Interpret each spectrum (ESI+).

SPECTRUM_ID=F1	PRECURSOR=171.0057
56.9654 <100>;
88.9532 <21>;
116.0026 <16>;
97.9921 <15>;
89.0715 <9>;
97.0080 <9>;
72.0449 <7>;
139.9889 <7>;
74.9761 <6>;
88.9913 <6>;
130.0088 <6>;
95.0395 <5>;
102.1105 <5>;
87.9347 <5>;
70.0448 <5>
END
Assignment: No confident formula. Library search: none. Observed at 0.4 min.

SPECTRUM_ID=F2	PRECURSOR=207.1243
165.1141 <100> C8H13N4+ (loss of C2H2O);
148.0874 <37> C8H10N3+ (loss of C2H5NO);
124.0872 <30> C6H10N3+ (loss of C4H5NO);
166.0982 <29> C8H12N3O+ (loss of C2H3N);
83.0607 <22> C4H7N2+;
115.9643 <20>;
133.9757 <13>;
207.1266 <11> C10H15N4O+ precursor;
156.9914 <8>;
81.0431 <5>;
84.0451 <4> C4H6NO+;
80.9483 <4>;
194.1277 <4>;
96.9023 <4>;
77.8897 <4>;
79.0860 <3>
END
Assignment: C10H15N4O+; most likely C10H14N4O as [M+H]+. No structure assigned. Observed at 5.5 min.

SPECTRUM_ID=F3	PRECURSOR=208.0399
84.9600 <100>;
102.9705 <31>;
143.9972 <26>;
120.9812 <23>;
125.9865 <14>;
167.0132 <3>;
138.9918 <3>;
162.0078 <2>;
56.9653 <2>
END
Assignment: Likely calcium adduct ion: CaC7H10N3O2+. Observed at 7.9 min.

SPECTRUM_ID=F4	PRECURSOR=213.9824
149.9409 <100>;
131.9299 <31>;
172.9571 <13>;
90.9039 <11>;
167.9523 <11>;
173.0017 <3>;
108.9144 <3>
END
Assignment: Reads as inorganic or metal-containing ion. Observed at 8.0 min.

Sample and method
Instrument: Q Exactive
This injection: method: Q Exactive; run type: blank
Title: ThermoFisher vial caps septum contaminants
Repository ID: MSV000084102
